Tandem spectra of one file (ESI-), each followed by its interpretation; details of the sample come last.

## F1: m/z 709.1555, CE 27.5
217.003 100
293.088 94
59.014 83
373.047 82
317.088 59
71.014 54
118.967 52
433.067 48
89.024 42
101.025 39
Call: Small ions: 101.025 C4H5O3-, 89.024 C3H5O3-, 71.014 C3H3O2-, 59.014 C2H3O2-.

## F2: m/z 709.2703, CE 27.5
327.124 100 C19H19O5-
357.135 24 C20H21O6-
312.101 17 C18H16O5-•
375.145 17 C20H23O7-
577.286 14
297.114 14 C18H17O4-
109.030 13 C6H5O2-
191.071 10 C11H11O3-
279.067 10 C17H11O4-
151.040 9 C8H7O3-
Call: Ion C34H45O16-, likely [M-H]- of C34H46O16; structure open. Estimated probability 0.71.

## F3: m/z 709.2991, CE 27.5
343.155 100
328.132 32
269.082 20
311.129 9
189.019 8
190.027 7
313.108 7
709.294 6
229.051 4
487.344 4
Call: Ranked ion formulas (unconfirmed): C35H50O13P- (score 0.39, explains 100%); C42H45O10- (score 0.13, explains 96%).

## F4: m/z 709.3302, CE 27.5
85.066 100 C5H9O-
113.061 20 C6H9O2-
189.077 16 C8H13O5-
115.040 16 C5H7O3-
59.014 9 C2H3O2-
129.056 6 C6H9O3-
157.051 6 C7H9O4-
71.014 5 C3H3O2-
136.077 4
191.056 4
Call: Ion formula probably C32H53O17-. Estimated probability 0.58.

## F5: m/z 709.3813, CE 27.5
709.382 100 C37H57O13- (precursor)
197.118 73 C11H17O3-
249.186 19 C16H25O2-
59.014 8 C2H3O2-
179.108 7 C11H15O2-
61.988 6
241.108 5 C12H17O5-
71.014 4 C3H3O2-
69.035 4 C4H5O-
89.025 3 C3H5O3-
Call: Ion C37H57O13-, likely [M-H]- of C37H58O13; structure open. Estimated probability 0.83.

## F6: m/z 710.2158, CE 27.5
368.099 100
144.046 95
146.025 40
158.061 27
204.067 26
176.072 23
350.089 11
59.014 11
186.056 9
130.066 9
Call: Ranked ion formulas (unconfirmed): C28H40NO20- (score 0.73, explains 100%). If C28H40NO20-: assigned ions: 368.099 C16H18NO9-, 350.089 C16H16NO8-, 204.067 C11H10NO3-, 186.056 C11H8NO2-, 176.072 C10H10NO2-, 158.061 C10H8NO-, 144.046 C9H6NO-, 130.066 C9H8N-, 59.014 C2H3O2-.

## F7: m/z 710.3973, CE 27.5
397.135 100 C15H25O12-
269.249 80 C17H33O2-
59.014 42 C2H3O2-
71.014 27 C3H3O2-
415.147 25 C15H27O13-
89.025 23 C3H5O3-
101.025 21 C4H5O3-
235.082 10 C9H15O7-
125.024 9 C6H5O3-
119.035 7 C4H7O4-
Call: Ion formula probably C33H60NO15-. Estimated probability 0.64.

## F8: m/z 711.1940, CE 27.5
177.019 100 C9H5O4-
711.193 13 C35H35O16- (precursor)
133.030 10 C8H5O2-
105.035 5 C7H5O-
178.023 3
89.040 3
Call: Ion formula probably C35H35O16-. Estimated probability 0.85.

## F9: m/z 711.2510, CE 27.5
387.145 100 C21H23O7-
151.040 42 C8H7O3-
181.051 36 C9H9O4-
136.017 26 C7H4O3-•
166.027 26 C8H6O4-•
357.098 8 C19H17O7-
388.149 8
372.121 8
151.004 7
137.025 4 C7H5O3-
Call: Tentatively COc1ccc(C2OCC3C(c4cc(OC)c(OC5OC(CO)C(O)C(O)C5O)c(OC)c4)OCC23)cc1OC1OC(CO)C(O)C(O)C1O or a related isomer (C33H44O17, [M-H]-). Likely class: Lignan glycosides. Estimated probability 0.53.
Ranked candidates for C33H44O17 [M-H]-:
- 7% Medioresinol Di-O-, COc1cc(C2OCC3C(c4cc(OC)c(OC5OC(CO)C(O)C(O)C5O)c(OC)c4)OCC23)ccc1OC1OC(CO)C(O)C(O)C1O
- 6% COc1ccc(C2OCC3C(c4cc(OC)c(OC5OC(CO)C(O)C(O)C5O)c(OC)c4)OCC23)cc1OC1OC(CO)C(O)C(O)C1O
- 3% COc1cc(C2OCC3C(c4cc(OC)c(OC5OC(CO)C(O)C(O)C5OC5OC(CO)C(O)C(O)C5O)c(OC)c4)OCC23)ccc1O (in silico)
- 84% something else

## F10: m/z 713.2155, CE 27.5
455.141 100 C17H27O14-
113.025 55 C5H5O3-
293.088 34 C11H17O9-
71.014 31 C3H3O2-
59.014 30 C2H3O2-
85.030 23 C4H5O2-
89.025 17 C3H5O3-
479.141 16 C19H27O14-
101.025 13 C4H5O3-
161.046 10 C6H9O5-
Call: Ion formula probably C28H41O21-. Estimated probability 0.59.

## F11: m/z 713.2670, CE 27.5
293.088 100 C11H17O9-
89.025 89 C3H5O3-
59.014 82 C2H3O2-
533.203 74 C27H33O11- (loss of C6H12O6)
71.014 73 C3H3O2-
116.929 45
125.025 38 C6H5O3-
233.067 31 C9H13O7-
329.139 22 C19H21O5-
149.046 21 C5H9O5-
Call: Ion formula probably C33H45O17-. Estimated probability 0.83.

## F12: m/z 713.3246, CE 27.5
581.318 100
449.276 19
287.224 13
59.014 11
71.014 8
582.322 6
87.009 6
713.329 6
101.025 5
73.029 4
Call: Small ions: 101.025 C4H5O3-, 87.009 C3H3O3-, 71.014 C3H3O2-, 59.014 C2H3O2-.

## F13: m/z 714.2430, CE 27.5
714.243 100 C37H32N9O7- (precursor)
671.238 9 C36H31N8O6- (loss of HNCO)
61.988 4
585.206 2
539.161 2
243.157 2
313.817 2
553.177 2
183.804 2
69.042 2
Call: Ion formula probably C37H32N9O7-. Estimated probability 0.75.

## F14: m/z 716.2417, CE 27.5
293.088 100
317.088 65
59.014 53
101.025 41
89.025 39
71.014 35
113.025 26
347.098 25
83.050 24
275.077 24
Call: Ranked ion formulas (unconfirmed): C31H42NO18- (score 0.89, explains 100%). If C31H42NO18-: main product ions: 347.098 C14H19O10-, 317.088 C13H17O9-, 293.088 C11H17O9-, 275.077 C11H15O8-, 113.025 C5H5O3-, 101.025 C4H5O3-, 89.025 C3H5O3-, 83.050 C5H7O-, 71.014 C3H3O2-, 59.014 C2H3O2-.

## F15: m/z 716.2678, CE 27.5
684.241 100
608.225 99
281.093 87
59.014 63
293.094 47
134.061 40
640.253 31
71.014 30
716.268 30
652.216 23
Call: Precursor loses CH4O to 684.241. Small ions: 71.014 C3H3O2-, 59.014 C2H3O2-. Ranked ion formulas (unconfirmed): C34H42N3O14- (score 0.11, explains 97%).

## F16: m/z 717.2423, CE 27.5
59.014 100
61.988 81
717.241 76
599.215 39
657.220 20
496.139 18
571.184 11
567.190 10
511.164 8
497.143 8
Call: Precursor loses C2H4O2 to 657.220, C6H10O4 to 571.184. Small ions: 59.014 C2H3O2-.

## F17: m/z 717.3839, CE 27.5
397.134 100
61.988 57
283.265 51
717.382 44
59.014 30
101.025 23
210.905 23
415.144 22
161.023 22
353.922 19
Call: Small ions: 101.025 C4H5O3-, 59.014 C2H3O2-.

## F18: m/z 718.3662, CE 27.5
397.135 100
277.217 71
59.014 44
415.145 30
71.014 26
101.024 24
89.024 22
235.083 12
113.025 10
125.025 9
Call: Ranked ion formulas (unconfirmed): C34H56NO15- (score 0.79, explains 100%). If C34H56NO15-: fragment formulas: 415.145 C15H27O13-, 397.135 C15H25O12-, 277.217 C18H29O2-, 235.083 C9H15O7-, 125.025 C6H5O3-, 113.025 C5H5O3-, 101.024 C4H5O3-, 89.024 C3H5O3-, 71.014 C3H3O2-, 59.014 C2H3O2-.

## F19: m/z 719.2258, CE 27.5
59.014 100 C2H3O2-
89.025 79 C3H5O3-
111.045 62 C6H7O2-
71.014 59 C3H3O2-
293.088 56 C11H17O9-
179.056 53 C6H11O6-
335.099 38 C13H19O10-
365.109 36 C14H21O11-
83.050 34 C5H7O-
119.035 31 C4H7O4-
Call: Ion formula probably C27H43O22-. Estimated probability 0.59.

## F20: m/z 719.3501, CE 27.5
687.323 100 C33H51O15- (loss of CH4O)
197.118 65 C11H17O3-
209.118 59 C12H17O3-
719.347 20 C34H55O16- (precursor)
61.988 14
688.327 8
179.107 8 C11H15O2-
59.014 8 C2H3O2-
71.014 6 C3H3O2-
101.024 5 C4H5O3-
Call: Ion formula probably C34H55O16-. Estimated probability 0.59.

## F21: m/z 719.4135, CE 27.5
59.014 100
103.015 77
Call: Small ions: 59.014 C2H3O2-. Ranked ion formulas (unconfirmed): C38H59N2O11- (score 0.08, explains 91%).

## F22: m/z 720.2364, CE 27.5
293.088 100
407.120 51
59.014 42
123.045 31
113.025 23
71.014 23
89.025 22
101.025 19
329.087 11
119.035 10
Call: Small ions: 123.045 C7H7O2-, 113.025 C5H5O3-, 101.025 C4H5O3-, 89.025 C3H5O3-, 71.014 C3H3O2-, 59.014 C2H3O2-.

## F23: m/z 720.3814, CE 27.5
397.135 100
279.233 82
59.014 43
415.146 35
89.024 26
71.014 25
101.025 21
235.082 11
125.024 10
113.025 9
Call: Small ions: 113.025 C5H5O3-, 101.025 C4H5O3-, 89.024 C3H5O3-, 71.014 C3H3O2-, 59.014 C2H3O2-.

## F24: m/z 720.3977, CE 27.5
677.391 100 C37H57O11- (loss of HNCO)
515.338 96 C31H47O6-
101.025 61 C4H5O3-
59.014 51 C2H3O2-
71.014 39 C3H3O2-
61.988 38
113.025 27 C5H5O3-
85.030 21 C4H5O2-
588.369 17 C37H50NO5- (loss of CH8O7)
89.025 16 C3H5O3-
Call: Ion formula probably C38H58NO12-. Estimated probability 0.67.

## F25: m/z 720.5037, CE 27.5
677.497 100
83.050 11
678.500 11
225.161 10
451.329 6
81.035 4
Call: Precursor loses HNCO to 677.497. Small ions: 83.050 C5H7O-.

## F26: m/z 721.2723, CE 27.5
387.145 100 C21H23O7-
151.040 36 C8H7O3-
181.051 36 C9H9O4-
689.339 28
166.027 28 C8H6O4-•
136.017 25 C7H4O3-•
209.118 13 C12H17O3-
59.014 12 C2H3O2-
225.113 11 C12H17O4-
151.003 8
Call: Ion formula probably C35H45O16-. Estimated probability 0.64.

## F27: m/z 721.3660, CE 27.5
689.339 100 C33H53O15- (loss of CH4O)
387.145 77 C21H23O7-
225.113 38 C12H17O4-
209.119 36 C12H17O3-
181.051 30 C9H9O4-
166.027 28 C8H6O4-•
207.103 27 C12H15O3-
151.040 23 C8H7O3-
243.124 21 C12H19O5-
136.017 20 C7H4O3-•
Call: Ion formula probably C34H57O16-. Estimated probability 0.81.

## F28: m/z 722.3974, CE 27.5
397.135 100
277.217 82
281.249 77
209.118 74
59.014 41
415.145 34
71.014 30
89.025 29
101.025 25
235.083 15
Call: Small ions: 101.025 C4H5O3-, 89.025 C3H5O3-, 71.014 C3H3O2-, 59.014 C2H3O2-.

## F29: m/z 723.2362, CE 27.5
167.035 100 C8H7O4-
329.088 41 C14H17O9-
152.012 30 C7H4O4-•
59.014 20 C2H3O2-
209.046 18 C10H9O5-
108.022 18 C6H4O2-•
123.045 12 C7H7O2-
371.098 9 C16H19O10-
269.067 7 C12H13O7-
71.014 6 C3H3O2-
Call: Ion formula probably C30H43O20-. Estimated probability 0.61.

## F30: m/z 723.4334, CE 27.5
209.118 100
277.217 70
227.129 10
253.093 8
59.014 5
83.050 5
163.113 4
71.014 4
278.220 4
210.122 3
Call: Ranked ion formulas (unconfirmed): C39H63O12- (score 0.81, explains 92%). If C39H63O12-: fragment formulas: 277.217 C18H29O2-, 253.093 C9H17O8-, 227.129 C12H19O4-, 209.118 C12H17O3-, 163.113 C11H15O-, 83.050 C5H7O-, 59.014 C2H3O2-.

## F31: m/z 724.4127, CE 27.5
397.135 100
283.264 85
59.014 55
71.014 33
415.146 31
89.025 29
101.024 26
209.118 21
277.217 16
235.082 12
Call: Small ions: 101.024 C4H5O3-, 89.025 C3H5O3-, 71.014 C3H3O2-, 59.014 C2H3O2-.

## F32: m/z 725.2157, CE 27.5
293.088 100 C11H17O9-
317.088 57 C13H17O9-
59.014 48 C2H3O2-
101.024 39 C4H5O3-
71.014 38 C3H3O2-
89.024 37 C3H5O3-
113.025 34 C5H5O3-
347.098 34 C14H19O10-
275.077 34 C11H15O8-
83.050 26 C5H7O-
Call: Ion C29H41O21-, likely [M-H]- of C29H42O21; structure open. Estimated probability 0.73.
Ranked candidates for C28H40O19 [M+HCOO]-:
- 17% C=CC1C2=CCOC(=O)C2=COC1OC1OC(COC2OC(COC3OC(CO)C(O)C(O)C3O)C(O)C(O)C2O)C(O)C(O)C1O
- 83% something else

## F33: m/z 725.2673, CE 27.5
491.193 100 C25H31O10-
503.193 98 C26H31O10-
533.203 63 C27H33O11- (loss of C7H12O6)
545.203 45 C28H33O11- (loss of C6H12O6)
59.014 38 C2H3O2-
485.183 22 C26H29O9-
473.186 21
71.014 19 C3H3O2-
329.139 18 C19H21O5-
476.168 14 C24H28O10-•
Call: Ion formula probably C34H45O17-. Estimated probability 0.74.

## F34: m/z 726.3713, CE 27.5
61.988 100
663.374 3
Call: Ranked ion formulas (unconfirmed): C36H56NO14- (score 0.59, explains 93%).

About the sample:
Source given for the study: Clematis chinensis
Acquired on: Q Exactive
Dataset: Reference metabolome of Clematis chinensis, several tissues, redundant spectra removed
